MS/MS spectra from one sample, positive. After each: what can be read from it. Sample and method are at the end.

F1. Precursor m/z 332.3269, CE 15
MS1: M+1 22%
strong (>30%): 240.2653 [C16H34N+ loss of C7H8] 332.3264 [C23H42N+ (precursor)]
medium (5-30%): 91.0530 [C7H7+] 241.2681
weak (<5%): 92.0560
ID: [M]+ of C23H42N: Benzyl-dimethyl-tetradecylammonium, CCCCCCCCCCCCCC[N+](C)(C)Cc1ccccc1, or an isomer much like it. Likely class: Benzene and substituted derivatives. A better scan would help confirm this. (p = 0.90). Retention time: 22.4 min.
Candidates for C23H42N [M]+, with the chance of each: Benzyl-dimethyl-tetradecylammonium, CCCCCCCCCCCCCC[N+](C)(C)Cc1ccccc1 (0.90); something else (0.10)

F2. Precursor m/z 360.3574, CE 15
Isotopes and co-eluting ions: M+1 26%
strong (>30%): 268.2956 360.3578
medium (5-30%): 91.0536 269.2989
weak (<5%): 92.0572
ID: Candidate ion formulas, none certain: C25H46N+ (48% of fragment height). Retention time: 22.4 min.

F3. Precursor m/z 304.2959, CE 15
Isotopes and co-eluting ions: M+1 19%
strong (>30%): 91.0532 [C7H7+] 212.2361 [C14H30N+ loss of C7H8] 304.2953 [C21H38N+ (precursor)]
medium (5-30%): 212.2314 213.2392
weak (<5%): 92.0580 127.0563 153.0727 213.2321 242.1914
ID: [M]+ of C21H38N; probably Benzododecinium, CCCCCCCCCCCC[N+](C)(C)Cc1ccccc1 or a near isomer. Likely class: Benzene and substituted derivatives. A better scan would help confirm this. (p = 0.88). Retention time: 22.5 min.
Candidates for C21H38N [M]+, with the chance of each: Benzododecinium, CCCCCCCCCCCC[N+](C)(C)Cc1ccccc1 (0.88); something else (0.12)

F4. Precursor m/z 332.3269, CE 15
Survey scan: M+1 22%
strong (>30%): 240.2657 [C16H34N+ loss of C7H8] 332.3270 [C23H42N+ (precursor)]
medium (5-30%): 91.0535 [C7H7+] 241.2693
weak (<5%): 92.0567
ID: [M]+ of C23H42N; probably Benzyl-dimethyl-tetradecylammonium, CCCCCCCCCCCCCC[N+](C)(C)Cc1ccccc1 or a near isomer. Likely class: Benzene and substituted derivatives. A better scan would help confirm this. (p = 0.89). Retention time: 22.5 min.
Candidates for C23H42N [M]+, with the chance of each: Benzyl-dimethyl-tetradecylammonium, CCCCCCCCCCCCCC[N+](C)(C)Cc1ccccc1 (0.89); something else (0.11)

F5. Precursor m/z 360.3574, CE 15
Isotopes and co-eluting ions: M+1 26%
strong (>30%): 268.2967 [C18H38N+ loss of C7H8] 360.3582 [C25H46N+ (precursor)]
medium (5-30%): 91.0533 [C7H7+] 269.2998
weak (<5%): 270.3062
ID: [M]+ of C25H46N; probably Cetalkonium, CCCCCCCCCCCCCCCC[N+](C)(C)Cc1ccccc1 or a near isomer. Likely class: Benzene and substituted derivatives. (p = 0.79). Retention time: 22.5 min.
Candidates for C25H46N [M]+, with the chance of each: Cetalkonium, CCCCCCCCCCCCCCCC[N+](C)(C)Cc1ccccc1 (0.79); something else (0.21)

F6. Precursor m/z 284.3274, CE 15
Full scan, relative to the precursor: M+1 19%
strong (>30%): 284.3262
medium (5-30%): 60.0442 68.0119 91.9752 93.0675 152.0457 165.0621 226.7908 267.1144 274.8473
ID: Fragments with one fitting formula: 68.0119 C3H2NO+, 60.0442 C2H6NO+. Retention time: 22.5 min.

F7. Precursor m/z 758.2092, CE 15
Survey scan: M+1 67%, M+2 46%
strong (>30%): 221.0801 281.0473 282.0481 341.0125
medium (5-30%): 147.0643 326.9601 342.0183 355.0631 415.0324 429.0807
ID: Reads as siloxane background ion. (p = 0.95). Retention time: 22.5 min.

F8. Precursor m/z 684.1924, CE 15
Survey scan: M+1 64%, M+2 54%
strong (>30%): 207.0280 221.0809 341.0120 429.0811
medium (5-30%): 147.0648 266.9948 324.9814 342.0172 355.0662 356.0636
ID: Reads as siloxane background ion. A better scan would help confirm this. (p = 0.92). Retention time: 22.5 min.

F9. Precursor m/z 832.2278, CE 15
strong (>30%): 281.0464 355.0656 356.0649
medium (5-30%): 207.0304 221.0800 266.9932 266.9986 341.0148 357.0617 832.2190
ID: Reads as siloxane background ion. (p = 0.95). Retention time: 22.5 min.

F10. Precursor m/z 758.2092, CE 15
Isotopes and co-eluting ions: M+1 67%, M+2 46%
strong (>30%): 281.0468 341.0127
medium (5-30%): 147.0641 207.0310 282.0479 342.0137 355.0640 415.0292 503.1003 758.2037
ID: Reads as siloxane background ion. (p = 0.95). Retention time: 22.5 min.

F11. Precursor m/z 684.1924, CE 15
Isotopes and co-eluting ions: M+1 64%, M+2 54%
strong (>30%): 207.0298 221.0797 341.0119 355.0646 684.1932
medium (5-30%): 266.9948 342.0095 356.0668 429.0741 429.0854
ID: Reads as siloxane background ion. (p = 0.95). Retention time: 22.5 min.

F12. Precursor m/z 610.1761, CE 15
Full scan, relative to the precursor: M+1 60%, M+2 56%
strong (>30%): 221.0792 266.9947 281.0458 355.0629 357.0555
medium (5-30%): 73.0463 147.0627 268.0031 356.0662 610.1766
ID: Reads as siloxane background ion. A better scan would help confirm this. (p = 0.93). Retention time: 22.5 min.

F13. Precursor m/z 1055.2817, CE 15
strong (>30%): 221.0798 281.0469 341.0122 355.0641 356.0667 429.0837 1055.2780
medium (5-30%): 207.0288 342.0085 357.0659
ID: Reads as siloxane background ion. A better scan would help confirm this. (p = 0.93). Retention time: 22.5 min.

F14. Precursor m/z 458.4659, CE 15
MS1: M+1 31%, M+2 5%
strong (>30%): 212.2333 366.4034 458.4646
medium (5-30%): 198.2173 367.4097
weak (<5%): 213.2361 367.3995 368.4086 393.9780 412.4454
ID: Tentative composition C32H60N+. A better scan would help confirm this. Much of the strong signal is not assigned to this ion. Retention time: 22.6 min.

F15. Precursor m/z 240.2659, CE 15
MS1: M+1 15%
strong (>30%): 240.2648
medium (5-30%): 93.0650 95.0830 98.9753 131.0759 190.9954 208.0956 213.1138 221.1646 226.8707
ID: The ion is C16H34N+. May be an in-source fragment. Retention time: 22.6 min.

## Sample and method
Mass spectrometer: Waters SYNAPT G2-S
